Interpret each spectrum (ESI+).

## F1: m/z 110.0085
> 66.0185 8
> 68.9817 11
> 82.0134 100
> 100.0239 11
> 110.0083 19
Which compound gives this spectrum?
Reads as magnesium adduct ion (MgC3H4NO2+). (p = 0.71). Eluted at 50 s.

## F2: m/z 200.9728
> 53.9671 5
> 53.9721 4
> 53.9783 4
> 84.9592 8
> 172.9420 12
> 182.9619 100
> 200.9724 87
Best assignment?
Likely inorganic or metal-containing ion. (p = 0.80). Eluted at 51 s.

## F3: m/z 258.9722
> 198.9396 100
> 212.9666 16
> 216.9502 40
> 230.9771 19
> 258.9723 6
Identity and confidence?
Likely inorganic or metal-containing ion. (p = 0.80). Eluted at 51 s.

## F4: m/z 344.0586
> 128.8619 12
> 128.9042 13
> 128.9365 10
> 128.9541 8
> 128.9705 7
> 143.0238 14
> 152.0313 57 C5H7NNaO3+
> 156.9694 7
> 170.0418 100 C5H9NNaO4+
> 215.0156 52 C6H8NaO7+
> 262.7444 10
> 318.3060 7
> 318.3595 7
> 341.3268 40
Best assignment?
Best ion formula, uncertain: C11H15NNaO10+. (p = 0.85). Eluted at 65 s.

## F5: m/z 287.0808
> 70.9211 7
> 128.8288 6
> 128.8421 5
> 128.8715 6
> 128.8828 8
> 128.9155 8
> 128.9266 6
> 128.9506 6
> 143.0352 10
> 173.0723 5
> 177.0670 100 C7H14O3P+
> 191.7688 6
> 192.7773 6
> 262.7421 6
Identity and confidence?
Best ion formula, uncertain: C9H21O6P2+. This scan alone may not settle the call. (p = 0.72). Eluted at 77 s.
Chance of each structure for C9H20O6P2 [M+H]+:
- 0.29 CCC1(COP(C)(=O)OC)COP(C)(=O)OC1
- 0.71 something else

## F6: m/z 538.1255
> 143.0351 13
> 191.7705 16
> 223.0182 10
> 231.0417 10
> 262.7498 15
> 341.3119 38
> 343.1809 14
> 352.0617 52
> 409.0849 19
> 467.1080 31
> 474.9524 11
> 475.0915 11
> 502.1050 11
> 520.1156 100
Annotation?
Mass differences fit H2O to 520.1156, 2 H2O to 502.1050. No confident formula. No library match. Eluted at 85 s.

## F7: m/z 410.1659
> 128.8492 12
> 128.8620 15
> 128.8708 12
> 128.8922 16
> 128.9458 13
> 143.0360 15
> 191.7699 18
> 192.8039 12
> 253.1306 17 C13H19NO4+•
> 295.1029 100 C12H15N4O5+
> 341.3164 51
> 343.1960 14
> 348.9522 10
> 392.1557 75 C17H22N5O6+ loss of H2O
What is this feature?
Best ion formula, uncertain: C17H24N5O7+. (p = 0.58). Eluted at 86 s.
Chance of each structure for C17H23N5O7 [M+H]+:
- 0.38 Queuosine, N=c1nc(O)c2c(CNC3C=CC(O)C3O)cn(C3OC(CO)C(O)C3O)c2[nH]1
- 0.04 NC1=NC(=O)C2C(CNC3C=CC(O)C3O)=CN(C3OC(CO)C(O)C3O)C2=N1
- 0.58 something else

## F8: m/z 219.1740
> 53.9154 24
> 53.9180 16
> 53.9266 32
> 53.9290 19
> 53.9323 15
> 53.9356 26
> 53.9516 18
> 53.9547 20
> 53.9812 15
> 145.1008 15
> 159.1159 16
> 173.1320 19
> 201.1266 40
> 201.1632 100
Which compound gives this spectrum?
The ion is C15H23O+. Much of the strong signal is not assigned to this ion. Eluted at 420 s.

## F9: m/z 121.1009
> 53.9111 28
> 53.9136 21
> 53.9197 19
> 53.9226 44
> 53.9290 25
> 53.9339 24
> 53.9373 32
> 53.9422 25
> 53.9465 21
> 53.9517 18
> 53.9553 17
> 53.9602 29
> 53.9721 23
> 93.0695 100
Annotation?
Best ion formula, uncertain: C9H13+. Much of the strong signal is not assigned to this ion. Eluted at 422 s.

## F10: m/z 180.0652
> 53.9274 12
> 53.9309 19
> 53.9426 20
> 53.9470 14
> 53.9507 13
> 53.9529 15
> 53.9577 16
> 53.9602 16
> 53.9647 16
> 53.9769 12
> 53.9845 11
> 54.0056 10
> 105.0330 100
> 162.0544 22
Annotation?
[M+H]+ of C9H9NO3; a weak lead is Hippuric acid, O=C(O)CNC(=O)c1ccccc1 or something close to it. Much of the strong signal is not assigned to this ion. Eluted at 482 s.

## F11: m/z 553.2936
> 143.0379 10
> 187.1475 18 C14H19+
> 192.7777 8
> 201.1634 41 C15H21+
> 211.1486 13
> 229.1579 23 C16H21O+
> 262.7406 9
> 331.1899 73 C20H27O4+
> 343.1682 8 C16H27N2O4S+
> 376.2478 100 C22H34NO4+
> 390.2644 11 C23H36NO4+
> 392.2792 49 C23H38NO4+
> 424.2507 54 C23H38NO4S+
> 467.0932 16
Best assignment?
Best ion formula, uncertain: C28H45N2O7S+. (p = 0.58). Eluted at 517 s.

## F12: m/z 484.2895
> 128.8851 7
> 128.9628 6
> 143.0368 10
> 191.7720 8
> 255.2103 65 C19H27+
> 262.7447 6
> 273.2207 99 C19H29O+
> 291.2314 72 C19H31O2+
> 341.3328 6
> 341.3910 21
> 343.1757 7
> 431.2420 100 C25H35O6+ loss of 2 H2O + NH3
> 449.2508 17 C25H37O7+ loss of H2O + NH3
> 467.0999 17
What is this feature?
[M+NH4]+ of C25H38O8; a weak lead is Androsterone glucuronide, CC12CCC3C(CCC4CC(OC5OC(C(=O)O)C(O)C(O)C5O)CCC43C)C1CCC2=O or something close to it. (p = 0.53). Eluted at 523 s.
Chance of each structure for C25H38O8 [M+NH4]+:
- 0.53 Androsterone glucuronide, CC12CCC3C(CCC4CC(OC5OC(C(=O)O)C(O)C(O)C5O)CCC43C)C1CCC2=O
- 0.13 5alpha-dihydrotestosterone 17-O-(beta-glucuronate), CC12CCC(=O)CC1CCC1C2CCC2(C)C(OC3OC(C(=O)O)C(O)C(O)C3O)CCC12
- 0.07 CC12CCC3C(CCC4CC(OC(=O)C5OC(O)C(O)C(O)C5O)CCC43C)C1CCC2=O
- 0.27 something else

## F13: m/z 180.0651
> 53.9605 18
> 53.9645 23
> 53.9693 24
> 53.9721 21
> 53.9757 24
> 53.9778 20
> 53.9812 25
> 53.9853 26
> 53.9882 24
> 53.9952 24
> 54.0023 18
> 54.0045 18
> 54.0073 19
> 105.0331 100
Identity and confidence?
The ion is C9H10NO3+. This scan alone may not settle the call. Much of the strong signal is not assigned to this ion. Eluted at 531 s.

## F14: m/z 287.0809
> 128.8651 5
> 128.8776 8
> 128.9094 7
> 128.9196 8
> 128.9524 5
> 128.9659 5
> 129.0318 4
> 143.0272 12
> 177.0669 100 C7H14O3P+
> 262.7403 7
Identity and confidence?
Best ion formula, uncertain: C9H21O6P2+. (p = 0.58). Eluted at 574 s.
Chance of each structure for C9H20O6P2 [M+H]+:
- 0.38 CCC1(COP(C)(=O)OC)COP(C)(=O)OC1
- 0.62 something else

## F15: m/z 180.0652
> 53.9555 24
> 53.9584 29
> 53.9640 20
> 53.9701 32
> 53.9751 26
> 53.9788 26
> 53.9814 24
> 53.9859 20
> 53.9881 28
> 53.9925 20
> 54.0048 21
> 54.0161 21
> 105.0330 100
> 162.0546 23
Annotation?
The ion is C9H10NO3+. This scan alone may not settle the call. Much of the strong signal is not assigned to this ion. Eluted at 576 s.

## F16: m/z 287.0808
> 94.9590 5
> 128.8704 7
> 128.8799 10
> 128.8873 5
> 128.9009 7
> 128.9150 9
> 128.9662 5
> 128.9856 5 CH7O3P2+
> 143.0272 14
> 177.0670 100 C7H14O3P+
> 192.7741 5
> 192.8302 8
> 192.9064 5
> 262.7515 8
What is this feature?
Best ion formula, uncertain: C9H21O6P2+. (p = 0.58). Eluted at 679 s.
Chance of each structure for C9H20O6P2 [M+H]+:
- 0.38 CCC1(COP(C)(=O)OC)COP(C)(=O)OC1
- 0.62 something else

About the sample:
Organism: Homo sapiens
Mass spectrometer: LTQ Orbitrap
Study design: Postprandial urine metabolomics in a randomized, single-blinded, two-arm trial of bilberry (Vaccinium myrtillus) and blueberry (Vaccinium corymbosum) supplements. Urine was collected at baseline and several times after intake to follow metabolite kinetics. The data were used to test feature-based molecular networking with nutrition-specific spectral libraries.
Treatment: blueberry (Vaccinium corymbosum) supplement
Material: urine
Method: positive ionization, DDA, LTQ Orbitrap
Time: 360 min
Data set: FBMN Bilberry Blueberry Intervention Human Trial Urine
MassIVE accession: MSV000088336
